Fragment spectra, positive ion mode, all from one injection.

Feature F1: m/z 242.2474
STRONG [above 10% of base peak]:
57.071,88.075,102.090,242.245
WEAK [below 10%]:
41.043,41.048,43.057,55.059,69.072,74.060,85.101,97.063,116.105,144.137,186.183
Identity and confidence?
Tentative formulas, best first: C15H32NO+ 0.49. Fragments with one fitting formula: 88.075 C4H10NO+, 74.060 C3H8NO+, 57.071 C4H9+. RT = 493 s

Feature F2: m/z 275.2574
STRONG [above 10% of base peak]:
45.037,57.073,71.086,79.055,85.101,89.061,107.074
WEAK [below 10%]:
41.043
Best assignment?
Tentative composition C16H35O3+. Another ion of the same compound would help confirm this. RT = 493 s

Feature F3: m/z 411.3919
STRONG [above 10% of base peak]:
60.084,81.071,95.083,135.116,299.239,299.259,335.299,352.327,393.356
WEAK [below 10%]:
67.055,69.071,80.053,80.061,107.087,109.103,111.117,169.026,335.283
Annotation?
Fragments with one fitting formula: 111.117 C8H15+, 109.103 C8H13+, 107.087 C8H11+, 81.071 C6H9+. RT = 493 s

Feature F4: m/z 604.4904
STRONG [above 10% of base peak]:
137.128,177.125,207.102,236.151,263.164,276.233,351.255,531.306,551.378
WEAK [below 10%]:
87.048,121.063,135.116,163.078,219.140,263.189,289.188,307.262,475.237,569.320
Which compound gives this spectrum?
Tentative composition C35H67NNaO5+. Another ion of the same compound would help confirm this. RT = 495 s.
Peak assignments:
  m/z 121.063 C6H10NaO+
  m/z 177.125 C10H18NaO+
  m/z 207.102 C12H15O3+
  m/z 236.151 C10H22NO5+

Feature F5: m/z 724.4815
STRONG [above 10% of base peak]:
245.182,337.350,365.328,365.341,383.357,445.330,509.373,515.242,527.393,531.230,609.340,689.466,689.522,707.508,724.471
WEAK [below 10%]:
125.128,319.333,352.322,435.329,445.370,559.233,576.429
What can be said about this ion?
Tentative formulas, best first: C43H66NO8+ 0.12. RT = 495 s

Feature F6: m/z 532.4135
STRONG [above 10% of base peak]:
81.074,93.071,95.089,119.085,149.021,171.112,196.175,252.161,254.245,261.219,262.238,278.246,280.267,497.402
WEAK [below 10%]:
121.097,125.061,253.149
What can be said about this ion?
Fragments with one fitting formula: 125.061 C7H9O2+, 93.071 C7H9+. RT = 495 s

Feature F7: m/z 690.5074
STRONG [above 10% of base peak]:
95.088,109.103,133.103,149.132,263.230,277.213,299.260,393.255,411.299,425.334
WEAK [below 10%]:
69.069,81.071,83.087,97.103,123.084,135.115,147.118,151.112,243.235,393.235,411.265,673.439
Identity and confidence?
Tentative composition C37H73NO8P+. RT = 495 s.
Peak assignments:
  m/z 69.069 C5H9+
  m/z 81.071 C6H9+
  m/z 83.087 C6H11+
  m/z 109.103 C8H13+
  m/z 147.118 C11H15+
  m/z 149.132 C11H17+
  m/z 151.112 C10H15O+
  m/z 299.260 C18H35O3+

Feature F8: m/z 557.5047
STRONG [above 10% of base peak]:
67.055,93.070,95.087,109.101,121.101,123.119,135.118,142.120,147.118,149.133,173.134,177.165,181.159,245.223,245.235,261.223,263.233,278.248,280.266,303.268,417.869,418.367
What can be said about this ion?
Tentative formulas, best first: C36H65N2O2+ 0.67. Top candidate: [M+H]+ of C36H64N2O2. Assuming C36H65N2O2+: fragment formulas: 418.367 C27H48NO2+, 303.268 C21H35O+, 280.266 C18H34NO+, 278.248 C18H32NO+, 261.223 C18H29O+, 245.223 C13H29N2O2+, 181.159 C12H21O+, 177.165 C13H21+, 173.134 C13H17+, 149.133 C11H17+, 147.118 C11H15+, 135.118 C10H15+, 121.101 C9H13+, 109.101 C8H13+, 95.087 C7H11+, 93.070 C7H9+, 67.055 C5H7+. RT = 497 s

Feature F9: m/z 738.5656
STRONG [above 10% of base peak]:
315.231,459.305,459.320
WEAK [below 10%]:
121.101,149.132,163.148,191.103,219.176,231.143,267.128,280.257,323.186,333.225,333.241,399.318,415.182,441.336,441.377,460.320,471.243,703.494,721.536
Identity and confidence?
Tentative formulas, best first: C41H76N3O8+ 0.09. RT = 500 s

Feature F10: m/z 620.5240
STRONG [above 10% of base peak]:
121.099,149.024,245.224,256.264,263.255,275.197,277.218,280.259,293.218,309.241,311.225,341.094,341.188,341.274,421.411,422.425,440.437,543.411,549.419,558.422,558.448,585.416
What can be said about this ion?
Tentative composition C38H70NO5+. RT = 507 s

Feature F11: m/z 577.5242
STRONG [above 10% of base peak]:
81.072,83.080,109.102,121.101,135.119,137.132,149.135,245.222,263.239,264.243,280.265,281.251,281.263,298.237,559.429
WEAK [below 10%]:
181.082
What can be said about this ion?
Fragments with one fitting formula: 109.102 C8H13+, 81.072 C6H9+. RT = 511 s

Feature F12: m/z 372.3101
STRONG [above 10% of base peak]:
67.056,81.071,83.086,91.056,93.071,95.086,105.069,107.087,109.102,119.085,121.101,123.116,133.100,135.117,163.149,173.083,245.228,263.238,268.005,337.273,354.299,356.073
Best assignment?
Tentatively the lipid MG 18:2 (C21H38O4, [M+NH4]+). RT = 512 s.
Peak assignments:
  m/z 67.056 C5H7+
  m/z 81.071 C6H9+
  m/z 83.086 C6H11+
  m/z 93.071 C7H9+
  m/z 95.086 C7H11+
  m/z 105.069 C8H9+
  m/z 107.087 C8H11+
  m/z 109.102 C8H13+
  m/z 119.085 C9H11+
  m/z 121.101 C9H13+
  m/z 123.116 C9H15+
  m/z 135.117 C10H15+
  m/z 163.149 C12H19+
  m/z 245.228 C18H29+
  m/z 263.238 C18H31O+
  m/z 337.273 C21H37O3+ loss of H2O + NH3
  m/z 354.299 C21H40NO3+ loss of H2O

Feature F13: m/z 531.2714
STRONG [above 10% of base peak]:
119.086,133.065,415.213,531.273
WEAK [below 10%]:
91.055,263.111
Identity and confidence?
Tentative formulas, best first: C26H44O9P+ 0.25. Fragments with one fitting formula: 91.055 C7H7+. RT = 513 s

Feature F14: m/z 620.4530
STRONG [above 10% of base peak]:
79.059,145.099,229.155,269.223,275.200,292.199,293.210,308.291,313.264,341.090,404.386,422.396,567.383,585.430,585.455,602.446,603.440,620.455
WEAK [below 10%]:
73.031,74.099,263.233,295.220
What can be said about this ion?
Mass differences fit H2O to 602.446. RT = 514 s

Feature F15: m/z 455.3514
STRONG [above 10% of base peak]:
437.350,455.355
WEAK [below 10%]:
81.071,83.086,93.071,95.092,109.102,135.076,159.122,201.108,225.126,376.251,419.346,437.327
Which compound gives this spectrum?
Tentative composition C30H47O3+. RT = 515 s

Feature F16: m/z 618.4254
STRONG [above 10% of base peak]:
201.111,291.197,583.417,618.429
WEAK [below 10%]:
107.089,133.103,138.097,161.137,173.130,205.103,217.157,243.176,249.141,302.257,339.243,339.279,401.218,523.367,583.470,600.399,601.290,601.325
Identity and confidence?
No annotation. RT = 515 s

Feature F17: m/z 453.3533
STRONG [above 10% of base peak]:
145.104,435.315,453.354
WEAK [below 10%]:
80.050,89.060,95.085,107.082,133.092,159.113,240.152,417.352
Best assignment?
Composition C25H50NaO5+; not identified further. Another ion of the same compound would help confirm this. RT = 516 s

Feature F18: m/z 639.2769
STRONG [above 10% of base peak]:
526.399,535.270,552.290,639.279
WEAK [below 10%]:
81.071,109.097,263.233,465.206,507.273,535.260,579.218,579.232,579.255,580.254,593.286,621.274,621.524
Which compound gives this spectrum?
Mass differences fit C2H4O2 to 579.255. Fragments with one fitting formula: 81.071 C6H9+. RT = 516 s

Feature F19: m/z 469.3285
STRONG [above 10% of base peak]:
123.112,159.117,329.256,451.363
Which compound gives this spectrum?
Composition C25H50KO5+; not identified further. Another ion of the same compound would help confirm this. RT = 520 s

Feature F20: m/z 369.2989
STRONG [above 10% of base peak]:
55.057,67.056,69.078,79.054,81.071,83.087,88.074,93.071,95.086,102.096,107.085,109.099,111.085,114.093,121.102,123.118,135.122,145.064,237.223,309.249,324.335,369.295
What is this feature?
Fragments with one fitting formula: 123.118 C9H15+, 114.093 C6H12NO+, 95.086 C7H11+, 93.071 C7H9+, 83.087 C6H11+, 81.071 C6H9+, 67.056 C5H7+. RT = 521 s

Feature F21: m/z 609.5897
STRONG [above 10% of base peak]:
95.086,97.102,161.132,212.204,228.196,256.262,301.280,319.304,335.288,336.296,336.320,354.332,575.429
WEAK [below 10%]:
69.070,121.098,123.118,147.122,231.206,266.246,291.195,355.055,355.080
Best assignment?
Fragments with one fitting formula: 123.118 C9H15+, 97.102 C7H13+, 95.086 C7H11+, 69.070 C5H9+. RT = 522 s

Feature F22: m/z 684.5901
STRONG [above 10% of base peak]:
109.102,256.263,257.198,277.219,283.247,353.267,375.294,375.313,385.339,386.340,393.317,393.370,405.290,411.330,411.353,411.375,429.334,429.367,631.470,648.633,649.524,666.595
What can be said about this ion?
Tentative composition C44H78NO4+. Another ion of the same compound would help confirm this. RT = 522 s.
Peak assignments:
  m/z 109.102 C8H13+
  m/z 256.263 C16H34NO+
  m/z 277.219 C18H29O2+
  m/z 353.267 C21H37O4+
  m/z 393.370 C26H49O2+
  m/z 411.330 C28H43O2+
  m/z 429.334 C28H45O3+

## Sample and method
Source given for the study: unidentified soil organisms
Instrument: TripleTOF 5600
Material: soil
Method: positive mode, TripleTOF 5600
Study: Nitrogen deposition soil samples
Accession: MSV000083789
